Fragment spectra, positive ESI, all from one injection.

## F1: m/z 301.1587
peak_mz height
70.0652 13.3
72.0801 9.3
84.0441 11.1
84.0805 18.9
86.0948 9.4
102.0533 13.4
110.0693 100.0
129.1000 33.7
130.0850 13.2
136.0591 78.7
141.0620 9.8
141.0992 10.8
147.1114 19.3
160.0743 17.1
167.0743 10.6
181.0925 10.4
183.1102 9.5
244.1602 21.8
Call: Fragments with one fitting formula: 84.0805 C5H10N+, 84.0441 C4H6NO+, 70.0652 C4H8N+. Elutes at 0.4 min.

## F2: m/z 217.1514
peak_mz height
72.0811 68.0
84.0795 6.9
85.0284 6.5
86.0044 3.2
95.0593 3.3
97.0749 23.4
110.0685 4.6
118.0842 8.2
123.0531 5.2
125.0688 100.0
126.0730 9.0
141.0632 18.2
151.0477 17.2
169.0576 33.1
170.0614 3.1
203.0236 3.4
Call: Unknown. Elutes at 0.5 min.

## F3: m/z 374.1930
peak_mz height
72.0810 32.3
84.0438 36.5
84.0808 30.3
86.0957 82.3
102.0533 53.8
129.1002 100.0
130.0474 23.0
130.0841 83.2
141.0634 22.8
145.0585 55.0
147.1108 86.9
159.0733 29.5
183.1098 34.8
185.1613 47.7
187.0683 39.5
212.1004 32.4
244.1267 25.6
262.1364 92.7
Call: Fragments with one fitting formula: 84.0808 C5H10N+, 84.0438 C4H6NO+, 72.0810 C4H10N+. Elutes at 0.5 min.

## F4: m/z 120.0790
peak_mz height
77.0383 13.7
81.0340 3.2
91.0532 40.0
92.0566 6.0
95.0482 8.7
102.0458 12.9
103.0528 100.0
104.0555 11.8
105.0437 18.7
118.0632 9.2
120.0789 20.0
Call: Mass differences fit NH3 to 103.0528. Fragments with one fitting formula: 77.0383 C6H5+. Elutes at 0.5 min.

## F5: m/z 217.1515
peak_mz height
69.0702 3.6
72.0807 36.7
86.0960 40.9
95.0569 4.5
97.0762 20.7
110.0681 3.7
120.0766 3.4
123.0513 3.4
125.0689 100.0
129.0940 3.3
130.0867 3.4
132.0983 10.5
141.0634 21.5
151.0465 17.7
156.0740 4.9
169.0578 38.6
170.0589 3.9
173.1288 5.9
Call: No annotation. Elutes at 0.5 min.

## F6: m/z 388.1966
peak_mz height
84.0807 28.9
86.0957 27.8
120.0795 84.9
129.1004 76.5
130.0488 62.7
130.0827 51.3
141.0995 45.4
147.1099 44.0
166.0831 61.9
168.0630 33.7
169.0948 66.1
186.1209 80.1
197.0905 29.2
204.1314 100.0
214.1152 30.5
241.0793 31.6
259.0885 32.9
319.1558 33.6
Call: Fragments with one fitting formula: 84.0807 C5H10N+. Elutes at 0.5 min.

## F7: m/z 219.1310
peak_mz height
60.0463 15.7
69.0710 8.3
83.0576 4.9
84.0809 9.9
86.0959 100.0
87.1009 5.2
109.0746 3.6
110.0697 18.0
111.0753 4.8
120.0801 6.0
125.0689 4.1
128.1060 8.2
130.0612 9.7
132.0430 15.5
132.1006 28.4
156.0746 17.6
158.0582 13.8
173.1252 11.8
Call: Mass differences fit CH2O2 to 173.1252. Elutes at 0.5 min.

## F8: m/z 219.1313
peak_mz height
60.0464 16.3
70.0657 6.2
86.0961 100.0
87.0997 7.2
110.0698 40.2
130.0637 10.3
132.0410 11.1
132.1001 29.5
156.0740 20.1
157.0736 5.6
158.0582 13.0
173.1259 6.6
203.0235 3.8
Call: Not annotated. Elutes at 0.6 min.

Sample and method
Source: Mus musculus
Acquired on: impact
Method: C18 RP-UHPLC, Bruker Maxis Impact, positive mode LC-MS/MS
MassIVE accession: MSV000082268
